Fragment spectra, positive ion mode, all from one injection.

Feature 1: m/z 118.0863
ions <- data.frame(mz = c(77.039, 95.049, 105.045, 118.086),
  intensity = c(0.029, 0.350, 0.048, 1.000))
Ion formula probably C5H12NO2+. RT 364 s.

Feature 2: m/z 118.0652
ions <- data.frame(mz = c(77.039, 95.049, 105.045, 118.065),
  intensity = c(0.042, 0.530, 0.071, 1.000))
Ion formula probably C8H8N+. RT 365 s.

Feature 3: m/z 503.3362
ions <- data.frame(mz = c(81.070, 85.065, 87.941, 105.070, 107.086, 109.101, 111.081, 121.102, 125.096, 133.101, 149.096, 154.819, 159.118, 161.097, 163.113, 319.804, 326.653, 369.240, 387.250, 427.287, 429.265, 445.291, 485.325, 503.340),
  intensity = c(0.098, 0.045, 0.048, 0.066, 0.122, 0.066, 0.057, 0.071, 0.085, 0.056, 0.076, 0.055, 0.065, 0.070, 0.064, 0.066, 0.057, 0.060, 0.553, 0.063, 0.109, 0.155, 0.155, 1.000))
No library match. Formula: undetermined. Losses from the precursor: H2O to 485.325. Fragments with one fitting formula: 149.096 C10H13O+, 133.101 C10H13+, 125.096 C8H13O+, 121.102 C9H13+, 111.081 C7H11O+, 109.101 C8H13+, 107.086 C8H11+, 105.070 C8H9+, 85.065 C5H9O+, 81.070 C6H9+. RT 344 s.

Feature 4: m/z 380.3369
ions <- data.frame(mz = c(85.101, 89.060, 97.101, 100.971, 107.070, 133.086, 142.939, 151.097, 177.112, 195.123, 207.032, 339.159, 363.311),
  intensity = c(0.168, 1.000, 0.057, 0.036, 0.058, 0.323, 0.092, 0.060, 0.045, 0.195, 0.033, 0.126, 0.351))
[M+NH4]+ of C20H42O5; probably 3,6,9,12-Tetraoxatetracosan-1-ol, CCCCCCCCCCCCOCCOCCOCCOCCO or a near isomer. Likely class: Organooxygen compounds. RT 363 s.
Peak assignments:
- 85.101 = C6H13+
- 97.101 = C7H13+
- 107.070 = C4H11O3+
- 151.097 = C6H15O4+
- 195.123 = C8H19O5+
- 363.311 = C20H43O5+ loss of NH3
Possible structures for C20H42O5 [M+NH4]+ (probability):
- 3,6,9,12-Tetraoxatetracosan-1-ol, CCCCCCCCCCCCOCCOCCOCCOCCO (81%)
- 2-[2-[2-[2-(3-methylundecoxy)ethoxy]ethoxy]ethoxy]ethanol, CCCCCCCCC(C)CCOCCOCCOCCOCCO (6%)
- something else (13%)

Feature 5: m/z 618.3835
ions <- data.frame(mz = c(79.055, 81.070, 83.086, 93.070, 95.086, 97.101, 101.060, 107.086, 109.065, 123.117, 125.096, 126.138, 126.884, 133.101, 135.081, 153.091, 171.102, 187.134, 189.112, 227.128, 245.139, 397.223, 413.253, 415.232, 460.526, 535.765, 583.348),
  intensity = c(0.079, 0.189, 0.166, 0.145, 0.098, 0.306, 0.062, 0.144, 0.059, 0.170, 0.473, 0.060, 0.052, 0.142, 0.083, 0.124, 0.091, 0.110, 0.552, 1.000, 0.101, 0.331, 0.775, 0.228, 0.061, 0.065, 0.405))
Ion formula probably C31H56NO11+. RT 336 s.
Peak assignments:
- 79.055 = C6H7+
- 81.070 = C6H9+
- 83.086 = C6H11+
- 93.070 = C7H9+
- 95.086 = C7H11+
- 97.101 = C7H13+
- 101.060 = C5H9O2+
- 107.086 = C8H11+
- 109.065 = C7H9O+
- 123.117 = C9H15+
- 125.096 = C8H13O+
- 133.101 = C10H13+
- 135.081 = C9H11O+
- 153.091 = C9H13O2+
- 171.102 = C9H15O3+
- 189.112 = C9H17O4+
- 227.128 = C12H19O4+
- 245.139 = C12H21O5+
- 397.223 = C21H33O7+
- 413.253 = C22H37O7+
- 415.232 = C21H35O8+
- 583.348 = C31H51O10+ loss of H2O + NH3

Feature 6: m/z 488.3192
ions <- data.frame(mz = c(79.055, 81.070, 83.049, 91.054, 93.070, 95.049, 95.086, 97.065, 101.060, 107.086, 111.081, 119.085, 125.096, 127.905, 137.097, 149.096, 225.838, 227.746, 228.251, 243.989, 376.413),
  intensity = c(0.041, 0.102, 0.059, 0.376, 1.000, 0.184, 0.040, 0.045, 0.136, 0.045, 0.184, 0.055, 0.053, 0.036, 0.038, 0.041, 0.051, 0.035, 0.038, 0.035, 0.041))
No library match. Tentative formulas, best first: C29H46NO3S+ (score 0.41, explains 84%); C23H47NNaO8+ (score 0.08, explains 84%). Fragments with one fitting formula: 119.085 C9H11+, 111.081 C7H11O+, 101.060 C5H9O2+, 95.049 C6H7O+, 93.070 C7H9+, 91.054 C7H7+, 83.049 C5H7O+, 81.070 C6H9+. Possible markers: 91.054 (benzyl or tropylium). RT 355 s.

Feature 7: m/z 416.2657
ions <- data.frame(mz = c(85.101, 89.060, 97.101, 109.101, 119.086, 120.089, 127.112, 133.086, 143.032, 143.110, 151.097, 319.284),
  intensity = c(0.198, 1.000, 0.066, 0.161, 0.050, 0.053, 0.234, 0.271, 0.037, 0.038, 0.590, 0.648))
[M+NH4]+ of C18H38O7S; a weak lead is 2-[2-(2-dodecoxyethoxy)ethoxy]ethyl hydrogen sulfate, CCCCCCCCCCCCOCCOCCOCCOS(=O)(=O)O or something close to it. Likely class: Organic sulfuric acids and derivatives. RT 359 s.
Peak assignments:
- 85.101 = C6H13+
- 89.060 = C4H9O2+
- 97.101 = C7H13+
- 109.101 = C8H13+
- 119.086 = C9H11+
- 127.112 = C8H15O+
- 133.086 = C6H13O3+
- 151.097 = C6H15O4+
- 319.284 = C18H39O4+ loss of H3NO3S
Possible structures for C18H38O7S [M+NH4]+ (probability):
- 2-[2-(2-dodecoxyethoxy)ethoxy]ethyl hydrogen sulfate, CCCCCCCCCCCCOCCOCCOCCOS(=O)(=O)O (68%)
- something else (32%)

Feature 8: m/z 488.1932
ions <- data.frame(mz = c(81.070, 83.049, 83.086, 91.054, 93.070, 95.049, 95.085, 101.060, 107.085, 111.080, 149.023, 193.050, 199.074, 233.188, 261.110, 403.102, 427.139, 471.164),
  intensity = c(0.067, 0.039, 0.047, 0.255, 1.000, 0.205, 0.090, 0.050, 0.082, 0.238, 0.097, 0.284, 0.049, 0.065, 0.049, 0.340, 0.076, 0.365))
C25H30NO9+; most likely C25H26O9 as [M+NH4]+. No structure assigned. RT 350 s.
Peak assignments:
- 81.070 = C6H9+
- 83.086 = C6H11+
- 91.054 = C7H7+
- 93.070 = C7H9+
- 95.049 = C6H7O+
- 95.085 = C7H11+
- 101.060 = C5H9O2+
- 107.085 = C8H11+
- 111.080 = C7H11O+
- 149.023 = C8H5O3+
- 193.050 = C10H9O4+
- 403.102 = C20H19O9+ loss of C5H11N
- 427.139 = C23H23O8+ loss of C2H7NO
- 471.164 = C25H27O9+ loss of NH3
Possible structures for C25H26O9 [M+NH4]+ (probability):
- O=C1OCCCCCOC(=O)c2ccc(cc2)C(=O)OCCOCCOC(=O)c2ccc1cc2 (in silico) (14%)
- something else (86%)

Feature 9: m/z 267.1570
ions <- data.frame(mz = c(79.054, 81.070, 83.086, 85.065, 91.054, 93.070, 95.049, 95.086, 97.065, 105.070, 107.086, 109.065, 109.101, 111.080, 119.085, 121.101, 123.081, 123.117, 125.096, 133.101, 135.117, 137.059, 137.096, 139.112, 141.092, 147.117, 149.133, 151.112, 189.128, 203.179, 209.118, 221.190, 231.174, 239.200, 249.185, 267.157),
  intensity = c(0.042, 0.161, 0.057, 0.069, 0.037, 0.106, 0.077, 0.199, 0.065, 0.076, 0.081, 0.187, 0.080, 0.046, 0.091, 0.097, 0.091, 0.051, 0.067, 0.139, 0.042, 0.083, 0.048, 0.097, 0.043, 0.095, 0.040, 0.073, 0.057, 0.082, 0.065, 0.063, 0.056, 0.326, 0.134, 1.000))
The ion is C13H24NaO4+. Likely class: Fatty Acyls. This ion alone may not settle the call. RT 339 s.
Peak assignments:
- 79.054 = C6H7+
- 81.070 = C6H9+
- 83.086 = C6H11+
- 85.065 = C5H9O+
- 91.054 = C7H7+
- 93.070 = C7H9+
- 95.049 = C6H7O+
- 95.086 = C7H11+
- 97.065 = C6H9O+
- 105.070 = C8H9+
- 107.086 = C8H11+
- 109.065 = C7H9O+
- 109.101 = C8H13+
- 111.080 = C7H11O+
- 119.085 = C9H11+
- 121.101 = C9H13+
- 123.117 = C9H15+
- 125.096 = C8H13O+
- 133.101 = C10H13+
- 135.117 = C10H15+
- 137.059 = C8H9O2+
- 137.096 = C9H13O+
- 139.112 = C9H15O+
- 141.092 = C8H13O2+
- 147.117 = C11H15+
- 149.133 = C11H17+
- 151.112 = C10H15O+
- 189.128 = C13H17O+ loss of H7NaO3
- 267.157 = C13H24NaO4+ precursor

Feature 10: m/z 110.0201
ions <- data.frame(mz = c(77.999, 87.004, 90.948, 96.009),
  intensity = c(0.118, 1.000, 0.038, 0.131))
Likely magnesium adduct ion: MgC2H4N3O+. RT 364 s.

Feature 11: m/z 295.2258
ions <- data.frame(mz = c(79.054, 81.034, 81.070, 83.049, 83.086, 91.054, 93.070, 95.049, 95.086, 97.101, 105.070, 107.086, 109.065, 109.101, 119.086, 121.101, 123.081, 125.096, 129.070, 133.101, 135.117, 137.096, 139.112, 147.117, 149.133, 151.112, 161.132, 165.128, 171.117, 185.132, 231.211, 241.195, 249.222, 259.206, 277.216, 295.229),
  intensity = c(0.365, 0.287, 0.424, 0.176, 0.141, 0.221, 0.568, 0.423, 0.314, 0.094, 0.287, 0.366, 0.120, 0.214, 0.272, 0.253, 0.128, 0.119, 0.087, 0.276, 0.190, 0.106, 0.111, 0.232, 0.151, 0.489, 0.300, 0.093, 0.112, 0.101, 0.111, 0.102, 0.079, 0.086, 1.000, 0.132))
C18H31O3+; most likely C18H30O3 as [M+H]+. No structure assigned. Likely class: Fatty Acyls. RT 369 s.
Peak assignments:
- 79.054 = C6H7+
- 81.034 = C5H5O+
- 81.070 = C6H9+
- 83.049 = C5H7O+
- 83.086 = C6H11+
- 91.054 = C7H7+
- 93.070 = C7H9+
- 95.049 = C6H7O+
- 95.086 = C7H11+
- 97.101 = C7H13+
- 105.070 = C8H9+
- 107.086 = C8H11+
- 109.065 = C7H9O+
- 109.101 = C8H13+
- 119.086 = C9H11+
- 121.101 = C9H13+
- 125.096 = C8H13O+
- 129.070 = C10H9+
- 133.101 = C10H13+
- 135.117 = C10H15+
- 137.096 = C9H13O+
- 139.112 = C9H15O+
- 147.117 = C11H15+
- 149.133 = C11H17+
- 151.112 = C10H15O+
- 161.132 = C12H17+
- 165.128 = C11H17O+
- 231.211 = C17H27+ loss of CH2O2 + H2O
- 241.195 = C18H25+ loss of 3 H2O
- 249.222 = C17H29O+ loss of CH2O2
- 259.206 = C18H27O+ loss of 2 H2O
- 277.216 = C18H29O2+ loss of H2O
- 295.229 = C18H31O3+ precursor

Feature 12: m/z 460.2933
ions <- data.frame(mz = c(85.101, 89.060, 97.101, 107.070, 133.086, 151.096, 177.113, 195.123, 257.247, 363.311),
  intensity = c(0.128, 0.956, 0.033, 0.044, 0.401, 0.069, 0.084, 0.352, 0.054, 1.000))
[M+NH4]+ of C20H42O8S; probably CCCCCCCCCCCCOCCOCCOCCOCCOS(=O)(=O)O or a near isomer. Likely class: Organic sulfuric acids and derivatives. RT 362 s.
Peak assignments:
- 85.101 = C6H13+
- 89.060 = C4H9O2+
- 107.070 = C4H11O3+
- 133.086 = C6H13O3+
- 151.096 = C6H15O4+
- 177.113 = C8H17O4+
- 195.123 = C8H19O5+
- 257.247 = C16H33O2+
- 363.311 = C20H43O5+ loss of H3NO3S
Possible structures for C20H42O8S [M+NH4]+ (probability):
- CCCCCCCCCCCCOCCOCCOCCOCCOS(=O)(=O)O (75%)
- something else (25%)

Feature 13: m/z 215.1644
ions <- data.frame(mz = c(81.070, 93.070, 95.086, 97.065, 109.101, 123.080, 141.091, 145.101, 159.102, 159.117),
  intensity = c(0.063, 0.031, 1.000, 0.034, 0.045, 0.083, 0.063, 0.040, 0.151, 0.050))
C12H23O3+; most likely C12H22O3 as [M+H]+. No structure assigned. A better scan would help confirm this. RT 347 s.
Peak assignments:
- 81.070 = C6H9+
- 95.086 = C7H11+
- 109.101 = C8H13+
- 141.091 = C8H13O2+ loss of C4H10O
- 159.102 = C8H15O3+ loss of C4H8

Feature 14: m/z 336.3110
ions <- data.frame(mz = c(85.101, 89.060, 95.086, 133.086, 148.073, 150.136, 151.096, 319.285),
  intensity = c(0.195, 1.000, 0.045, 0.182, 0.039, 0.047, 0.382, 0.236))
[M+NH4]+ of C18H38O4; probably Triethylene Glycol Monododecyl Ether, CCCCCCCCCCCCOCCOCCOCCO or a near isomer. Likely class: Organooxygen compounds. RT 359 s.
Peak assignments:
- 85.101 = C6H13+
- 95.086 = C7H11+
- 151.096 = C6H15O4+
- 319.285 = C18H39O4+ loss of NH3
Possible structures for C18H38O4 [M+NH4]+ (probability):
- Triethylene Glycol Monododecyl Ether, CCCCCCCCCCCCOCCOCCOCCO (72%)
- 2-[2-[2-(10-methylundecoxy)ethoxy]ethoxy]ethanol, CC(C)CCCCCCCCCOCCOCCOCCO (6%)
- 2-[2-[2-(3-methylundecoxy)ethoxy]ethoxy]ethanol, CCCCCCCCC(C)CCOCCOCCOCCO (5%)
- 2-[2-[2-(9-methylundecoxy)ethoxy]ethoxy]ethanol, CCC(C)CCCCCCCCOCCOCCOCCO (4%)
- 2-[2-[2-(5-methylundecoxy)ethoxy]ethoxy]ethanol, CCCCCCC(C)CCCCOCCOCCOCCO (3%)
- something else (10%)

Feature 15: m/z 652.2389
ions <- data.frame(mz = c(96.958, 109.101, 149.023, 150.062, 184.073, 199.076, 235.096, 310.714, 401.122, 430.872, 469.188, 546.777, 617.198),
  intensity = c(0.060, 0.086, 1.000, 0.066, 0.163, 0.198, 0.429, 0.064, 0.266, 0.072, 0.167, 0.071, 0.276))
C34H38NO12+; most likely C34H34O12 as [M+NH4]+. No structure assigned. RT 363 s.
Peak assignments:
- 109.101 = C8H13+
- 149.023 = C8H5O3+
- 184.073 = C9H12O4+•
- 199.076 = C13H11O2+
- 235.096 = C13H15O4+
- 401.122 = C21H21O8+

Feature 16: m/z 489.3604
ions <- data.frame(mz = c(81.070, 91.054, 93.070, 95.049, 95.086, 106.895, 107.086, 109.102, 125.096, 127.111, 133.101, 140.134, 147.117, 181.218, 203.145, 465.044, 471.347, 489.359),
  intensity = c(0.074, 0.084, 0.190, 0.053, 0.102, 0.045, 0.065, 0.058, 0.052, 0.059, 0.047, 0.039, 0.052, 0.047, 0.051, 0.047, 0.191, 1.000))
Ion formula probably C26H50NO7+. The selected precursor is its M+1 isotope peak. RT 363 s.

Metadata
Species named by the depositors: Homo sapiens
Mass spectrometer: Q Exactive
Study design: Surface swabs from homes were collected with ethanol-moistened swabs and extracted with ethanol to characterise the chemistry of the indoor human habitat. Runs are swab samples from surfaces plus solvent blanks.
Material: surface swab
Extract: ethanol
Setting: house
Project: Homechem LCMS data
Repository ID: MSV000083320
